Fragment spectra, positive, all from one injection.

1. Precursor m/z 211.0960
1. 77.0376=8 (C6H5+ phenyl)
2. 93.0694=4
3. 95.0483=11 (C6H7O+)
4. 95.0850=4
5. 105.0332=100 (C7H5O+ benzoyl)
6. 105.0693=4 (C8H9+)
7. 106.0375=4
8. 107.0857=4
9. 149.0591=48 (C9H9O2+)
10. 150.0644=6
Result: Likely 2-(2-Hydroxyethoxy)ethyl benzoate, O=C(OCCOCCO)c1ccccc1 (C11H14O4, [M+H]+). Observed at 4.1 min.
Possible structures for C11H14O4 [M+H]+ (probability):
2-(2-Hydroxyethoxy)ethyl benzoate, O=C(OCCOCCO)c1ccccc1 (0.74)
not listed (0.26)

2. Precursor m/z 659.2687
1. 107.0480=10 (C7H7O+)
2. 155.0713=6 (C8H11O3+)
3. 181.0488=100 (C9H9O4+)
4. 182.0520=11
5. 187.1116=4 (C13H15O+)
6. 199.0596=9 (C9H11O5+)
7. 337.1020=5
8. 343.1013=10 (C15H19O9+)
9. 349.1594=7
10. 349.1954=4 (C27H25+)
Result: C34H43O13+; most likely C34H42O13 as [M+H]+. No structure assigned. Observed at 4.1 min.
Possible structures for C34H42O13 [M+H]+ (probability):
COc1cc(C(=O)OCC2OC(OC(CCc3ccc(O)cc3)CC(O)CCc3ccc(O)cc3)C(O)C(O)C2O)cc(OC)c1O (in silico) (0.17)
not listed (0.83)

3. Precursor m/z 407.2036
1. 123.0811=7 (C8H11O+)
2. 149.0951=7 (C10H13O+)
3. 153.0912=7 (C9H13O2+)
4. 233.1159=11 (C14H17O3+)
5. 251.1245=84 (C14H19O4+)
6. 265.1410=10 (C15H21O4+)
7. 293.1337=16
8. 389.1900=16 (C22H29O6+)
9. 405.1886=25
10. 407.2031=100 (precursor)
Result: Ion formula probably C22H31O7+. This scan alone may not settle the call. Observed at 4.1 min.

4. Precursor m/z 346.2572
1. 123.0796=100 (C8H11O+)
2. 125.0962=63 (C8H13O+)
3. 127.1105=100 (C8H15O+)
4. 149.0950=57 (C10H13O+)
5. 155.1069=64 (C9H15O2+)
6. 189.1260=63 (C13H17O+)
7. 193.1581=94
8. 211.1685=86 (C13H23O2+)
9. 275.1976=62 (C18H27O2+)
10. 293.2111=62 (C18H29O3+)
Result: C18H36NO5+; most likely C18H32O5 as [M+NH4]+. No structure assigned. This scan alone may not settle the call. Observed at 4.3 min.

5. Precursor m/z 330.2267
1. 105.0327=26 (C7H5O+)
2. 125.0594=10 (C7H9O2+)
3. 127.1122=4
4. 149.0590=100 (C9H9O2+)
5. 150.0623=5
6. 163.1110=5 (C11H15O+)
7. 181.1228=4
8. 191.1066=5
9. 209.1168=24
10. 210.1234=3
Result: C17H32NO5+; most likely C17H28O5 as [M+NH4]+. No structure assigned. This scan alone may not settle the call. Observed at 4.3 min.

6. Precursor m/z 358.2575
1. 95.0843=10 (C7H11+)
2. 105.0329=82 (C7H5O+)
3. 119.0837=10 (C9H11+)
4. 121.0999=9 (C9H13+)
5. 123.0810=11 (C8H11O+)
6. 135.0805=13 (C9H11O+)
7. 153.0895=14 (C9H13O2+)
8. 163.0750=100 (C10H11O2+)
9. 165.0902=10 (C10H13O2+)
10. 209.1162=15
Result: Ion formula probably C19H36NO5+. This scan alone may not settle the call. Observed at 4.3 min.

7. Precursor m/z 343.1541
1. 105.0328=100 (C7H5O+)
2. 107.0854=12 (C8H11+)
3. 123.0793=13 (C8H11O+)
4. 125.0962=13 (C8H13O+)
5. 149.0945=15 (C10H13O+)
6. 155.1069=14 (C9H15O2+)
7. 163.0750=100 (C10H11O2+)
8. 163.1124=11 (C11H15O+)
9. 164.0785=12
10. 291.1110=10
Result: Tentatively Di(propylene glycol) dibenzoate, CC(COCC(C)OC(=O)c1ccccc1)OC(=O)c1ccccc1 (C20H22O5, [M+H]+). Observed at 4.4 min.
Possible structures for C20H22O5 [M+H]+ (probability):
Di(propylene glycol) dibenzoate, CC(COCC(C)OC(=O)c1ccccc1)OC(=O)c1ccccc1 (0.55)
3-(3-benzoyloxypropoxy)propyl benzoate, O=C(OCCCOCCCOC(=O)c1ccccc1)c1ccccc1 (0.18)
2-(2-benzoyloxypropoxy)propyl benzoate, CC(COC(=O)c1ccccc1)OCC(C)OC(=O)c1ccccc1 (0.09)
2-(1-benzoyloxypropan-2-yloxy)propyl benzoate, CC(COC(=O)c1ccccc1)OC(C)COC(=O)c1ccccc1 (0.04)
not listed (0.14)

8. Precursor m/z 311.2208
1. 99.0423=11 (C5H7O2+)
2. 105.0328=46 (C7H5O+)
3. 107.0855=12 (C8H11+)
4. 123.0801=20 (C8H11O+)
5. 125.0588=14 (C7H9O2+)
6. 125.0952=12 (C8H13O+)
7. 131.0853=11 (C10H11+)
8. 149.0592=100 (C9H9O2+)
9. 149.0961=12 (C10H13O+)
10. 153.0928=9
Result: Ion formula C18H31O4+; adduct and structure open. This scan alone may not settle the call. Observed at 4.4 min.

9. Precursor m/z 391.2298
1. 83.0846=63 (C6H11+)
2. 97.1006=54 (C7H13+)
3. 111.0788=49 (C7H11O+)
4. 125.0949=100 (C8H13O+)
5. 157.0854=78 (C8H13O3+)
6. 175.0957=66 (C8H15O4+)
7. 189.1107=49 (C9H17O4+)
8. 231.1202=56 (C11H19O5+)
9. 245.1383=87 (C12H21O5+)
10. 373.2181=50 (C19H33O7+)
Result: Ion formula probably C19H35O8+. Observed at 4.4 min.

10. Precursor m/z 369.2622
1. 81.0696=15 (C6H9+)
2. 95.0849=15 (C7H11+)
3. 107.0827=16
4. 133.0995=15 (C10H13+)
5. 147.1174=18 (C11H15+)
6. 151.1117=21 (C10H15O+)
7. 163.1121=20 (C11H15O+)
8. 165.1267=17 (C11H17O+)
9. 277.2156=29 (C18H29O2+)
10. 367.2082=100
Result: C21H37O5+; most likely C21H36O5 as [M+H]+. No structure assigned. Observed at 4.5 min.

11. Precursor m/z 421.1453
1. 109.1007=6 (C8H13+)
2. 133.1011=5 (C10H13+)
3. 149.1308=8
4. 195.1361=4
5. 229.1404=6
6. 269.1747=27 (C15H25O4+)
7. 270.1805=4
8. 277.2156=6
9. 419.2393=16
10. 421.1465=100 (precursor)
Result: Ion formula probably C19H26NaO9+. This scan alone may not settle the call. Observed at 4.5 min.

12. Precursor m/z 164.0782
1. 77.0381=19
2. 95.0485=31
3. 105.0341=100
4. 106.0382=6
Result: Ion formula C10H11O2+; adduct and structure open. What was isolated is the M+1 isotope of that ion. Observed at 4.5 min.

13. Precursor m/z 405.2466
1. 97.1004=43 (C7H13+)
2. 107.0843=22 (C8H11+)
3. 125.0957=100 (C8H13O+)
4. 143.1066=18 (C8H15O2+)
5. 171.1012=54 (C9H15O3+)
6. 189.1116=60 (C9H17O4+)
7. 217.1427=80 (C11H21O4+)
8. 227.1272=38 (C12H19O4+)
9. 245.1382=84 (C12H21O5+)
10. 387.2356=18 (C20H35O7+)
Result: Ion formula probably C20H37O8+. Observed at 4.7 min.

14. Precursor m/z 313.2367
1. 81.0692=11 (C6H9+)
2. 93.0688=8 (C7H9+)
3. 105.0328=34 (C7H5O+)
4. 107.0851=10 (C8H11+)
5. 109.0999=9 (C8H13+)
6. 133.1004=10 (C10H13+)
7. 147.1164=12 (C11H15+)
8. 149.0592=100 (C9H9O2+)
9. 149.1317=10 (C11H17+)
10. 165.1266=8 (C11H17O+)
Result: C18H33O4+; most likely C18H32O4 as [M+H]+. No structure assigned. This scan alone may not settle the call. Observed at 4.7 min.

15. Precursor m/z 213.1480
1. 79.0535=32 (C6H7+)
2. 81.0693=44 (C6H9+)
3. 91.0544=32 (C7H7+)
4. 93.0689=30 (C7H9+)
5. 95.0483=16 (C6H7O+)
6. 105.0336=100 (C7H5O+)
7. 105.0690=14 (C8H9+)
8. 107.0844=21 (C8H11+)
9. 117.0703=15 (C9H9+)
10. 149.0591=45
Result: Ion formula C12H21O3+; adduct and structure open. This scan alone may not settle the call. Observed at 4.7 min.

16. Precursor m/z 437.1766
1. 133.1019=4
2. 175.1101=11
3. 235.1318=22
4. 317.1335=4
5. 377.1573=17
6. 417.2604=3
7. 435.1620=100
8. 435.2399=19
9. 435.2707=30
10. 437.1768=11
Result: C20H30NaO9+; most likely C20H30O9 as [M+Na]+. No structure assigned. Observed at 4.8 min.

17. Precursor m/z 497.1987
1. 117.0693=6 (C9H9+)
2. 175.1114=8 (C12H15O+)
3. 259.0934=100
4. 260.0970=15
5. 261.1090=85
6. 262.1138=15
7. 317.1333=5 (C16H22NaO5+)
8. 377.1542=10
9. 437.1763=15 (C20H30NaO9+)
10. 497.1999=18 (precursor)
Result: Ion formula probably C22H34NaO11+. This scan alone may not settle the call. Observed at 4.8 min.

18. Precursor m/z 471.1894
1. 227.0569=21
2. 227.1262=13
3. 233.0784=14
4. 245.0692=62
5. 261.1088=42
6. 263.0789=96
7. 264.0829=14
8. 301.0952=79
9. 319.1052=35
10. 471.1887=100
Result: Formula candidates: C21H32N2O8P+ (score 0.16, explains 97%); C23H27N4O7+ (score 0.12, explains 97%); C28H27N2O5+ (score 0.08, explains 97%). Observed at 4.9 min.

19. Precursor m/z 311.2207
1. 81.0688=12 (C6H9+)
2. 105.0330=49 (C7H5O+)
3. 105.0683=15 (C8H9+)
4. 107.0845=13 (C8H11+)
5. 109.1014=12 (C8H13+)
6. 131.0844=13 (C10H11+)
7. 149.0587=100 (C9H9O2+)
8. 149.0948=12 (C10H13O+)
9. 163.1122=14 (C11H15O+)
10. 165.1261=11 (C11H17O+)
Result: Ion formula probably C18H31O4+. Observed at 4.9 min.

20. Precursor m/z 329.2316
1. 105.0327=26 (C7H5O+)
2. 109.1000=16 (C8H13+)
3. 125.0960=15 (C8H13O+)
4. 139.1116=27 (C9H15O+)
5. 149.0589=100 (C9H9O2+)
6. 151.1116=14 (C10H15O+)
7. 155.1067=14 (C9H15O2+)
8. 157.1223=21 (C9H17O2+)
9. 193.1222=17
10. 293.2104=31 (C18H29O3+)
Result: Tentatively the lipid FA 18:2;O3 (C18H32O5, [M+H]+). Observed at 5.0 min.

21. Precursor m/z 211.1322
1. 79.0531=7 (C6H7+)
2. 81.0330=10 (C5H5O+)
3. 81.0693=12 (C6H9+)
4. 83.0491=12 (C5H7O+)
5. 91.0532=12 (C7H7+)
6. 95.0479=19 (C6H7O+)
7. 95.0849=7 (C7H11+)
8. 105.0329=100 (C7H5O+)
9. 105.0678=7 (C8H9+)
10. 149.0589=49 (C9H9O2+)
Result: C12H19O3+; most likely C12H18O3 as [M+H]+. No structure assigned. Observed at 5.0 min.

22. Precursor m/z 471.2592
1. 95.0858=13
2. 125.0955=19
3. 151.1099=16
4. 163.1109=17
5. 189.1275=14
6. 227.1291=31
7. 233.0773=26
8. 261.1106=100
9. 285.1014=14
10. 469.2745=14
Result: Formula candidates: C31H35O4+ (score 0.36, explains 87%). Low-mass fragments fit 95.0858 C7H11+. Observed at 5.0 min.

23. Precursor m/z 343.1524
1. 95.0836=6 (C7H11+)
2. 97.0648=6 (C6H9O+)
3. 105.0331=75 (C7H5O+)
4. 106.0370=10
5. 111.0808=7 (C7H11O+)
6. 125.0964=7 (C8H13O+)
7. 133.1025=9 (C10H13+)
8. 149.0586=16 (C9H9O2+)
9. 163.0751=100 (C10H11O2+)
10. 193.1234=9 (C12H17O2+)
Result: Tentatively Di(propylene glycol) dibenzoate, CC(COCC(C)OC(=O)c1ccccc1)OC(=O)c1ccccc1 or a related isomer (C20H22O5, [M+H]+). Observed at 5.0 min.
Possible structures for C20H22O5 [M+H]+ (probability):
Di(propylene glycol) dibenzoate, CC(COCC(C)OC(=O)c1ccccc1)OC(=O)c1ccccc1 (0.45)
3-(3-benzoyloxypropoxy)propyl benzoate, O=C(OCCCOCCCOC(=O)c1ccccc1)c1ccccc1 (0.07)
not listed (0.48)

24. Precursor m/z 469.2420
1. 107.0846=12
2. 119.0852=11 (C9H11+)
3. 123.0792=11
4. 153.0901=12 (C9H13O2+)
5. 225.1086=16 (C10H18NaO4+)
6. 233.0770=17 (C11H14NaO4+)
7. 261.1097=52 (C13H18NaO4+)
8. 467.2250=44
9. 467.2549=41
10. 469.2408=100 (precursor)
Result: Ion formula probably C22H38NaO9+. Observed at 5.1 min.

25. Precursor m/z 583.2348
1. 143.0847=19 (C11H11+)
2. 201.1268=37 (C14H17O+)
3. 343.1508=11 (C18H24NaO5+)
4. 403.1700=24 (C20H28NaO7+)
5. 463.1938=46
6. 523.2139=68 (C24H36NaO11+)
7. 524.2164=20
8. 580.3539=19
9. 581.3616=23
10. 583.2345=100 (precursor)
Result: Ion formula probably C26H40NaO13+. Observed at 5.1 min.

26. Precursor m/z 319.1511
1. 105.0318=10
2. 105.0697=7 (C8H9+)
3. 149.0593=19 (C9H9O2+)
4. 149.0940=6
5. 150.0612=16
6. 151.0651=13
7. 197.0129=6
8. 197.1142=20
9. 215.0234=7
10. 319.1520=100 (precursor)
Result: C16H24NaO5+; most likely C16H24O5 as [M+Na]+. No structure assigned. Observed at 5.1 min.
Possible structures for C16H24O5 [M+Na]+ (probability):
2-[2-(2-propoxyethoxy)ethoxy]ethyl benzoate, CCCOCCOCCOCCOC(=O)c1ccccc1 (in silico) (0.13)
2-[2-(2-hydroxypropoxy)propoxy]propyl benzoate, CC(O)COC(C)COC(C)COC(=O)c1ccccc1 (0.08)
CC(CO)OCC(C)OCC(C)OC(=O)c1ccccc1 (0.06)
2-[2-(2-propan-2-yloxyethoxy)ethoxy]ethyl benzoate, CC(C)OCCOCCOCCOC(=O)c1ccccc1 (0.05)
not listed (0.68)

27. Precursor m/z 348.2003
1. 95.0837=4 (C7H11+)
2. 105.0331=9 (C7H5O+)
3. 109.1007=5 (C8H13+)
4. 111.0812=3
5. 113.0589=100 (C6H9O2+)
6. 114.0619=6
7. 121.0278=24 (C7H5O2+)
8. 149.0589=26 (C9H9O2+)
9. 155.1082=4
10. 165.0542=30 (C9H9O3+)
Result: Likely Tetraethylene glycol dimethacrylate, C=C(C)C(=O)OCCOCCOCCOCCOC(=O)C(=C)C (C16H26O7, [M+NH4]+). Observed at 5.2 min.
Possible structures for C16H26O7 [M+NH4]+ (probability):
Tetraethylene glycol dimethacrylate, C=C(C)C(=O)OCCOCCOCCOCCOC(=O)C(=C)C (0.74)
not listed (0.26)

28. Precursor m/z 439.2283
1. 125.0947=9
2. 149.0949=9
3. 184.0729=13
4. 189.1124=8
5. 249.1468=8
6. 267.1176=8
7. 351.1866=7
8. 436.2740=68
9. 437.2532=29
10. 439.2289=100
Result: No confident match or formula. Observed at 5.2 min.

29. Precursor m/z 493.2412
1. 95.0849=8 (C7H11+)
2. 125.0954=8 (C8H13O+)
3. 137.0949=9
4. 249.1080=56 (C12H18NaO4+)
5. 250.1121=10
6. 267.1222=9
7. 305.1344=19
8. 491.2651=29
9. 491.2936=36
10. 493.2393=100 (precursor)
Result: C24H38NaO9+; most likely C24H38O9 as [M+Na]+. No structure assigned. This scan alone may not settle the call. Observed at 5.2 min.

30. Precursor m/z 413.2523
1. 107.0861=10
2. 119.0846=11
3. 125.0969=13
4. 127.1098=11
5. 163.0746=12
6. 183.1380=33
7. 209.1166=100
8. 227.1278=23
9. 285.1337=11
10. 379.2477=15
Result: Formula candidates: C22H37O7+ (score 0.43, explains 88%); C20H38NaO7+ (score 0.13, explains 87%). Low-mass fragments fit 107.0861 C8H11+. Observed at 5.3 min.

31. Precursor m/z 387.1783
1. 93.0693=16 (C7H9+)
2. 105.0689=100 (C8H9+)
3. 121.0624=14
4. 133.1003=9 (C10H13+)
5. 163.1095=11 (C11H15O+)
6. 197.0108=9
7. 245.0693=9
8. 261.0415=10 (C13H9O6+)
9. 263.0763=11
10. 387.1741=16
Result: Ion formula probably C22H27O6+. Observed at 5.3 min.
Possible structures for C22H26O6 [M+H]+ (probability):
Cc1ccc(C2OC3COC(c4ccc(C)cc4)OC3C(C(O)CO)O2)cc1 (0.48)
not listed (0.52)

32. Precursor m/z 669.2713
1. 169.1006=9 (C13H13+)
2. 227.1427=25 (C16H19O+)
3. 337.1043=9
4. 353.1926=14
5. 429.1872=12 (C22H30NaO7+)
6. 489.2064=15 (C24H34NaO9+)
7. 549.2281=28
8. 609.2496=56 (C28H42NaO13+)
9. 610.2533=20
10. 669.2710=100 (precursor)
Result: Ion formula probably C30H46NaO15+. Observed at 5.3 min.

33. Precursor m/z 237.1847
1. 77.0383=6 (C6H5+)
2. 81.0695=9 (C6H9+)
3. 91.0548=6 (C7H7+)
4. 93.0685=5 (C7H9+)
5. 95.0491=5 (C6H7O+)
6. 105.0329=100 (C7H5O+)
7. 105.0694=10 (C8H9+)
8. 133.0990=9 (C10H13+)
9. 151.1115=11 (C10H15O+)
10. 163.0739=20
Result: C15H25O2+; most likely C15H24O2 as [M+H]+. No structure assigned. This scan alone may not settle the call. Observed at 5.3 min.

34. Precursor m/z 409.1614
1. 95.0855=4 (C7H11+)
2. 105.0696=4 (C8H9+)
3. 119.0863=4 (C9H11+)
4. 125.0957=3 (C8H13O+)
5. 133.1010=3 (C10H13+)
6. 139.0745=3 (C8H11O2+)
7. 149.0972=3 (C10H13O+)
8. 333.1734=3
9. 407.2424=13
10. 409.1614=100 (precursor)
Result: Ion formula probably C22H26NaO6+. This scan alone may not settle the call. Observed at 5.4 min.
Possible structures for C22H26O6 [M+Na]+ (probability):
Cc1cccc(C2OC3COC(c4cccc(C)c4)OC3C(C(O)CO)O2)c1 (0.12)
not listed (0.88)

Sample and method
Source: Homo sapiens
MS platform: maXis
Preparation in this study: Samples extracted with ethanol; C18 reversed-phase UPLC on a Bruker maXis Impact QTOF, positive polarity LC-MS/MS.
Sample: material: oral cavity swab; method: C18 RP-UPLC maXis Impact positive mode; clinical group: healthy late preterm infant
